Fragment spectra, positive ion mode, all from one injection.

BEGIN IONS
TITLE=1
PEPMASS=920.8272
577.5160 2
601.5178 4
603.5323 100 C39H71O4+
605.5494 4 C39H73O4+
621.5430 4
629.5486 4
885.7882 31 C57H105O6+ (loss of H2O + NH3)
903.7984 12 C57H107O7+ (loss of NH3)
920.8161 37
END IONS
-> Best ion formula, uncertain: C57H110NO7+. RT 9.6 min.

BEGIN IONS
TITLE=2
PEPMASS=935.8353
88.1133 5 C5H14N+
575.5048 23 C37H67O4+
576.5062 36
589.4810 4 C32H65N2O7+
590.4850 7
604.5365 3
623.5015 37 C36H67N2O6+
624.5071 100 C36H68N2O6+•
650.5184 4
662.4843 5
834.5957 5
900.7159 15
900.7875 3
918.7239 30
END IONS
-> Best ion formula, uncertain: C57H111N2O7+. This ion alone may not settle the call. RT 9.6 min.

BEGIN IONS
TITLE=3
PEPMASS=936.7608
575.5035 37 C37H67O4+
577.5173 8 C37H69O4+
591.4976 2 C37H67O5+
599.5029 2 C39H67O4+
601.5180 15 C39H69O4+
623.4999 3
625.5176 14 C41H69O4+
627.5337 2 C41H71O4+
639.4954 3 C41H67O5+
663.4987 5 C43H67O5+
677.5474 8 C45H73O4+
901.7203 4
919.7345 15 C59H99O7+ (loss of NH3)
936.7626 100 C59H102NO7+ precursor
END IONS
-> Best ion formula, uncertain: C59H102NO7+. RT 9.6 min.

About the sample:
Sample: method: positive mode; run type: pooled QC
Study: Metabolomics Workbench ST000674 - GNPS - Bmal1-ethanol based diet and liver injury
